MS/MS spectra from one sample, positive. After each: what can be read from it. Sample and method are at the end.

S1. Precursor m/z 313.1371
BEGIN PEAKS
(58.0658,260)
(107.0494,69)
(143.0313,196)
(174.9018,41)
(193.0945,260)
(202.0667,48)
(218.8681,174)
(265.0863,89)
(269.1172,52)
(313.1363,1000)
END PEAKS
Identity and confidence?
Small ions: 107.0494 C7H7O+, 58.0658 C3H8N+. RT = 1.4 min

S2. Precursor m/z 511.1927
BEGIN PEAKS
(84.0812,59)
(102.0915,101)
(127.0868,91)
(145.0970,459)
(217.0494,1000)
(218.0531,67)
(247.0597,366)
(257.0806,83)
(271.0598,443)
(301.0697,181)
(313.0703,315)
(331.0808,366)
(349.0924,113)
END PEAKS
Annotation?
Small ions: 145.0970 C6H13N2O2+, 127.0868 C6H11N2O+, 102.0915 C5H12NO+, 84.0812 C5H10N+. RT = 1.4 min

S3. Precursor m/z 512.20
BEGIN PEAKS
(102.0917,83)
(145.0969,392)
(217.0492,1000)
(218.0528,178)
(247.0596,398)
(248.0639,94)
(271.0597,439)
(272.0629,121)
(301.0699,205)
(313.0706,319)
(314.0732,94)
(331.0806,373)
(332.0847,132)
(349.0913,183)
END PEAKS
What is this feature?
Small ions: 145.0969 C6H13N2O2+, 102.0917 C5H12NO+. RT = 1.5 min

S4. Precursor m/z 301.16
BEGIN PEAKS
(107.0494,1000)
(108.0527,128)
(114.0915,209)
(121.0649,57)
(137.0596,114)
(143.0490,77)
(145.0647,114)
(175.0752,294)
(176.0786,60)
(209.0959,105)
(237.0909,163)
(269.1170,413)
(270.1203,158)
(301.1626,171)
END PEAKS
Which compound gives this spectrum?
Small ions: 121.0649 C8H9O+, 114.0915 C6H12NO+, 107.0494 C7H7O+. RT = 1.5 min

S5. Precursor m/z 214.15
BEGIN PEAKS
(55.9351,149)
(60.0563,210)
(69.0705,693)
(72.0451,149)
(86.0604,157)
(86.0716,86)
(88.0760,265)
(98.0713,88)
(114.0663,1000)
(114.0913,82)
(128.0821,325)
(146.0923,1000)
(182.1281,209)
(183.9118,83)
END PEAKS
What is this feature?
No confident match or formula. RT = 1.6 min

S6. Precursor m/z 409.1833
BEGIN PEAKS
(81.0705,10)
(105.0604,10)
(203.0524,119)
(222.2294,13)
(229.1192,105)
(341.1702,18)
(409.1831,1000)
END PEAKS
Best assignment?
Small ions: 81.0705 C6H9+. RT = 1.7 min

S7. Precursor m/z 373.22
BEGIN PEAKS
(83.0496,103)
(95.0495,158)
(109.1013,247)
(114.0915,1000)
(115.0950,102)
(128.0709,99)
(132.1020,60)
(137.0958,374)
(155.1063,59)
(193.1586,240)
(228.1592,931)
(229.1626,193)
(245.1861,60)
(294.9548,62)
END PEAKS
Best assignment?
Small ions: 132.1020 C6H14NO2+, 128.0709 C6H10NO2+, 114.0915 C6H12NO+, 109.1013 C8H13+, 95.0495 C6H7O+, 83.0496 C5H7O+. RT = 1.7 min

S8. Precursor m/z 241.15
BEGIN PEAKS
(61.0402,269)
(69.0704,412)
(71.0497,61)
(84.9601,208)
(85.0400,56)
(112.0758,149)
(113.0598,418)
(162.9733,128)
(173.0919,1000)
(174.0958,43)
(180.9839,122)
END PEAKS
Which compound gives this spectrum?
Unassigned. RT = 1.7 min

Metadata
Organism: Euphorbiaceae
Mass spectrometer: Q-Exactive Plus
Study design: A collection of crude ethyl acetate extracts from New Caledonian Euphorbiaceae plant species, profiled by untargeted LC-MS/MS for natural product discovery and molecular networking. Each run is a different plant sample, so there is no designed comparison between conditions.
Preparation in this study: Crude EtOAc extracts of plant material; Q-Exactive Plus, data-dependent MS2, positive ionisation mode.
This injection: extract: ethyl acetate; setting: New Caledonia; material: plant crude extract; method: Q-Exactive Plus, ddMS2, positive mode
Project: New Caledonian Euphorbiaceae part1
Keywords: euphorbiaceae, new-caledonia
